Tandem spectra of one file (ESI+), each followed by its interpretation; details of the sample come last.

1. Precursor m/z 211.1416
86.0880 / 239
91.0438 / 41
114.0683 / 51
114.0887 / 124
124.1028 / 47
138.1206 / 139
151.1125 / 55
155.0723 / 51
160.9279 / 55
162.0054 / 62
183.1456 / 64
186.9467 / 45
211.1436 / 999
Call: Mass differences fit CO to 183.1456. No confident formula. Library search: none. Elutes at 355 s.

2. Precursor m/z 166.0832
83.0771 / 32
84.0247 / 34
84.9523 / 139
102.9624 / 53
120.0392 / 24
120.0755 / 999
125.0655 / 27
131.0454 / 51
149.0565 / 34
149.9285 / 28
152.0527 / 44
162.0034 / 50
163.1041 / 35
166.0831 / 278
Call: Candidate ion formulas, none certain: C4H12N3O4+ (score 0.50, explains 37%). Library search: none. Elutes at 355 s.

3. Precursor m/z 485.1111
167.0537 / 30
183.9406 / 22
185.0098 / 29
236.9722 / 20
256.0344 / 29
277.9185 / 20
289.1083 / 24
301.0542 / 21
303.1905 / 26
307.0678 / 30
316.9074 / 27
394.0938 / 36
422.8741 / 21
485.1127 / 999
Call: Ion formula probably C23H21F3N2NaO3S+. This ion alone may not settle the call. Elutes at 356 s.
Peak formulas, by exact mass: 485.1127: precursor; 167.0537: C6H12FO2S+

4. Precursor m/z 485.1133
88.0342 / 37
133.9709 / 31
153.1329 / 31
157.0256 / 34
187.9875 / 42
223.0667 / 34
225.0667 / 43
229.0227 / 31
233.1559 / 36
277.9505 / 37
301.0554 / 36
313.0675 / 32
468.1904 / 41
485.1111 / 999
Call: Ion formula probably C23H21F3N2NaO3S+. This ion alone may not settle the call. Elutes at 357 s.
Peak formulas, by exact mass: 485.1111: precursor; 133.9709: C3HFNO2S+

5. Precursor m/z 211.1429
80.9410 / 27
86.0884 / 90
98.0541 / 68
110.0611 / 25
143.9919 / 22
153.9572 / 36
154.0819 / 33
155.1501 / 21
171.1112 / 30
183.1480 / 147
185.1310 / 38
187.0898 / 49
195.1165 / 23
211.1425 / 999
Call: Composition C11H19N2O2+; not identified further. This scan alone may not settle the call. Elutes at 359 s.

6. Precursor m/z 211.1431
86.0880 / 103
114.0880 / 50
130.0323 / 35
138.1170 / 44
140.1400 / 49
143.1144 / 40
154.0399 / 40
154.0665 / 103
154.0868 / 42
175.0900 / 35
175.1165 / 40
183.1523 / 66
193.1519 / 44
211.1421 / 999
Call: Composition C11H19N2O2+; not identified further. This scan alone may not settle the call. Elutes at 361 s.

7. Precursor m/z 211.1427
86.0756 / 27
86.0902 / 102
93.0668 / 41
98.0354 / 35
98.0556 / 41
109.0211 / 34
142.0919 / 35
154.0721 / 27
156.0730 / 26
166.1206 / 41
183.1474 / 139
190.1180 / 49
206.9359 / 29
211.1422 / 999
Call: Composition C11H19N2O2+; not identified further. This scan alone may not settle the call. Elutes at 363 s.

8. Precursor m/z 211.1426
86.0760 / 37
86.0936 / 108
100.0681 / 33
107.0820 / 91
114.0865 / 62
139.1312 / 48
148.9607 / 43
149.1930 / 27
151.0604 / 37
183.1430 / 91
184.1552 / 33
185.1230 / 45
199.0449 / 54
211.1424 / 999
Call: Composition C11H19N2O2+; not identified further. This scan alone may not settle the call. Elutes at 375 s.

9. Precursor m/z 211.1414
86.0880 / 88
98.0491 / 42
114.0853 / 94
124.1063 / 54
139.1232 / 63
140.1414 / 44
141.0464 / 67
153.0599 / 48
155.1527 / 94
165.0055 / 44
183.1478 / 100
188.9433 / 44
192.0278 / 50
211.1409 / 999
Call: By mass alone: 155.1527 C9H19N2+, 139.1232 C8H15N2+. No confident formula. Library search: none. Elutes at 377 s.

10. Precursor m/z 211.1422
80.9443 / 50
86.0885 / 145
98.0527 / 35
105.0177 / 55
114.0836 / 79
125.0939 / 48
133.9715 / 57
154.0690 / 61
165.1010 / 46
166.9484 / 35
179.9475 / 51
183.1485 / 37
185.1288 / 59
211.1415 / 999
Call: Mass differences fit C2H6O to 165.1010. No confident formula. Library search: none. Elutes at 392 s.

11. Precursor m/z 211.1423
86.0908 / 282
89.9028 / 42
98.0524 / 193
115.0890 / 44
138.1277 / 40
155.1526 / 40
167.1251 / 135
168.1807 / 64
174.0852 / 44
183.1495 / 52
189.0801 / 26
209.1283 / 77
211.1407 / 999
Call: By mass alone: 155.1526 C9H19N2+, 138.1277 C9H16N+. No confident formula. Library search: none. Elutes at 393 s.

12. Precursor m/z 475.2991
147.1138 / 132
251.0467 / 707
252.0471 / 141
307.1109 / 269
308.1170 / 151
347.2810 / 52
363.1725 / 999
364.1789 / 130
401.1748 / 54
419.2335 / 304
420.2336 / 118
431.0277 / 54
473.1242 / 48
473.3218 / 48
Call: C28H44O4P+; most likely C28H43O4P as [M+H]+. No structure assigned. Likely class: Organic phosphoric acids and derivatives. Elutes at 394 s.
Peak formulas, by exact mass: 419.2335: C24H36O4P+ (loss of C4H8); 364.1789: C20H29O4P+•; 363.1725: C20H28O4P+ (loss of C8H16); 308.1170: C16H21O4P+•
Candidates for C28H43O4P [M+H]+, with the chance of each: 0.30 bis(2,4-ditert-butylphenyl) hydrogen phosphate, CC(C)(C)c1ccc(OP(=O)(O)Oc2ccc(C(C)(C)C)cc2C(C)(C)C)c(C(C)(C)C)c1; 0.07 bis(2,6-ditert-butylphenyl) hydrogen phosphate, CC(C)(C)c1cccc(C(C)(C)C)c1OP(=O)(O)Oc1c(C(C)(C)C)cccc1C(C)(C)C; 0.04 CC(C)(C)CC(C)(C)c1ccc(OP(=O)(O)Oc2ccc(C(C)(C)CC(C)(C)C)cc2)cc1; 0.03 bis(3,5-ditert-butylphenyl) hydrogen phosphate, CC(C)(C)c1cc(OP(=O)(O)Oc2cc(C(C)(C)C)cc(C(C)(C)C)c2)cc(C(C)(C)C)c1; 0.56 other

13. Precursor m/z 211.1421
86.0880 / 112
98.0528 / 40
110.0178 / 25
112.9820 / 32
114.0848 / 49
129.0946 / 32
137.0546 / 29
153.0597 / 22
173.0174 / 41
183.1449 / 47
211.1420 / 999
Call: Ion formula probably C11H19N2O2+. This scan alone may not settle the call. Elutes at 395 s.

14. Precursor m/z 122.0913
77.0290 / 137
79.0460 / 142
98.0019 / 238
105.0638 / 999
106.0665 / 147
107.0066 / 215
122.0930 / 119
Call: Ion formula probably C3H12N3O2+. This scan alone may not settle the call. Elutes at 421 s.

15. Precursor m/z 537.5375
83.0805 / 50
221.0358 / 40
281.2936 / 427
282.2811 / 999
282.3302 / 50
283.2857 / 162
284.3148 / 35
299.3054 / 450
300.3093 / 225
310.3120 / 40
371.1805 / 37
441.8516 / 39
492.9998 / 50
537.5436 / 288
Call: Composition C34H69N2O2+; not identified further. This scan alone may not settle the call. Elutes at 446 s.

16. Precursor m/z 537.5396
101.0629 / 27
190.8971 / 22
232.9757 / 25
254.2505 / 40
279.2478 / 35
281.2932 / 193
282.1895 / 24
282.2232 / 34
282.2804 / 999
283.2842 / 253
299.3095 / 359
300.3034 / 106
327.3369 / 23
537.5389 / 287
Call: Tentatively N-[2-(hexadecanoylamino)ethyl]hexadecanamide, CCCCCCCCCCCCCCCC(=O)NCCNC(=O)CCCCCCCCCCCCCCC or a related isomer (C34H68N2O2, [M+H]+). Likely class: Fatty Acyls. This scan alone may not settle the call. Elutes at 447 s.
Peak formulas, by exact mass: 537.5389: precursor; 282.2804: C18H36NO+; 281.2932: C18H37N2+
Candidates for C34H68N2O2 [M+H]+, with the chance of each: 0.61 N-[2-(hexadecanoylamino)ethyl]hexadecanamide, CCCCCCCCCCCCCCCC(=O)NCCNC(=O)CCCCCCCCCCCCCCC; 0.39 other

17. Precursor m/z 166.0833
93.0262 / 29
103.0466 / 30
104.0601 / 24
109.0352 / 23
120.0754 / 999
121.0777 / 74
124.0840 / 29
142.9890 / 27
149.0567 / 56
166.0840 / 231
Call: Candidate ion formulas, none certain: C4H12N3O4+ (score 0.54, explains 38%). The first would be C4H11N3O4 as [M+H]+. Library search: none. Elutes at 448 s.

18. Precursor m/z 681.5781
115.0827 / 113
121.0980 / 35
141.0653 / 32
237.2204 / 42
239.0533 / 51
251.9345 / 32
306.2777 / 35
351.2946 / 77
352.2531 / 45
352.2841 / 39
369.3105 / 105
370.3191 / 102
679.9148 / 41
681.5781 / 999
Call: C40H77N2O6+; most likely C40H76N2O6 as [M+H]+. No structure assigned. Elutes at 457 s.

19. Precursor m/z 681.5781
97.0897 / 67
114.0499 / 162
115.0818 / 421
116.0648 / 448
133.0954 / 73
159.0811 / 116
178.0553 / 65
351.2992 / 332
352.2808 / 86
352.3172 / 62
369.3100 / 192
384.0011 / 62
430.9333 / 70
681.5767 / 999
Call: C40H77N2O6+; most likely C40H76N2O6 as [M+H]+. No structure assigned. Elutes at 458 s.

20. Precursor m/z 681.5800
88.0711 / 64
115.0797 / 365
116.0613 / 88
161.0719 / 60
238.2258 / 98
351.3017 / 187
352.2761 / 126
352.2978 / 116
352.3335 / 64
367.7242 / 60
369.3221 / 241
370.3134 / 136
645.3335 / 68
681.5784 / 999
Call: Ion formula probably C40H77N2O6+. This scan alone may not settle the call. Elutes at 459 s.

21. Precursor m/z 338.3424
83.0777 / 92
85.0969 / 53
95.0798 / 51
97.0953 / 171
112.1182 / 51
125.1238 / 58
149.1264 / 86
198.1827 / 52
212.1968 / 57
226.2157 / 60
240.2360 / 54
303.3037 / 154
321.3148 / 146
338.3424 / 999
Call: Ion formula probably C22H44NO+. Elutes at 466 s.

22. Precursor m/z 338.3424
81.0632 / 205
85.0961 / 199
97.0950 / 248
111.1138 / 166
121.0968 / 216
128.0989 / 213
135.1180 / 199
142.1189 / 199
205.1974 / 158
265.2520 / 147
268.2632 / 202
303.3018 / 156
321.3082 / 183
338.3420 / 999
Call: Composition C22H44NO+; not identified further. This scan alone may not settle the call. Some main peaks are unassigned, so the spectrum may be mixed. Elutes at 467 s.

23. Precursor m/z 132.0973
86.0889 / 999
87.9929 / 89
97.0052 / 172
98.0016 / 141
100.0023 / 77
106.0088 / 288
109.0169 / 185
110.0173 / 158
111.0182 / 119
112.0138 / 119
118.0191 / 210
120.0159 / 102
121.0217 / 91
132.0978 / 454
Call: No confident formula. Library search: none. Elutes at 473 s.

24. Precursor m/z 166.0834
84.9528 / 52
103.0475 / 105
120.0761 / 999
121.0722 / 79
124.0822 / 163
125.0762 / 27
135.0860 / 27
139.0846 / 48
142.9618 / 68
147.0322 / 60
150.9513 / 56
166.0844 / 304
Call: Candidate ion formulas, none certain: C4H12N3O4+ (score 0.12, explains 36%). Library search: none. Elutes at 479 s.

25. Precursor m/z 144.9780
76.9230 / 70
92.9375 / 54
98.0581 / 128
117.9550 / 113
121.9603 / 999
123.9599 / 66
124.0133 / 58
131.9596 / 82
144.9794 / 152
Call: Likely inorganic or metal-containing ion. This scan alone may not settle the call. Elutes at 484 s.

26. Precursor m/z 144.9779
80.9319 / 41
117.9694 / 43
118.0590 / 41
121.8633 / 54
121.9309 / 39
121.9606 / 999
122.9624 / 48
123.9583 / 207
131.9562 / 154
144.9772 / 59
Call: Likely inorganic or metal-containing ion. Elutes at 487 s.

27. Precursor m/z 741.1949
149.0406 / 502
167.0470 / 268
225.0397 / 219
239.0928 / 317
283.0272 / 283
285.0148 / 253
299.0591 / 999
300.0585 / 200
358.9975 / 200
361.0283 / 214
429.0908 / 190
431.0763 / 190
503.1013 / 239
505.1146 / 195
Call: Likely siloxane background ion. This scan alone may not settle the call. Elutes at 505 s.

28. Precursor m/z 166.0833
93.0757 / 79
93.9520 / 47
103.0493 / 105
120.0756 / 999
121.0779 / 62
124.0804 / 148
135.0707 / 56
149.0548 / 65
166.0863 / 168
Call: Ion formula probably C7H13NNaO2+. This scan alone may not settle the call. Elutes at 511 s.

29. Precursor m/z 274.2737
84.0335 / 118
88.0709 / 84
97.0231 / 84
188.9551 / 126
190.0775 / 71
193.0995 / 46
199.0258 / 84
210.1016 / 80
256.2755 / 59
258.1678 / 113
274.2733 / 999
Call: Ion formula probably C16H36NO2+. Elutes at 515 s.

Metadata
Study organism: Homo sapiens
MS platform: maXis
Study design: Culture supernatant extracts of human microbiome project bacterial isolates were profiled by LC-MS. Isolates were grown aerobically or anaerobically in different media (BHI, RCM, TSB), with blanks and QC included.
Sample metadata: material: culture supernatant; medium: tryptic soy broth; extract: SPE, 100% methanol elution; setting: aerobic; method: C18 reverse phase, positive ESI, maXis Impact HD
Project: HMP cultures full set
Keywords: bacteria, cultures, gut
Repository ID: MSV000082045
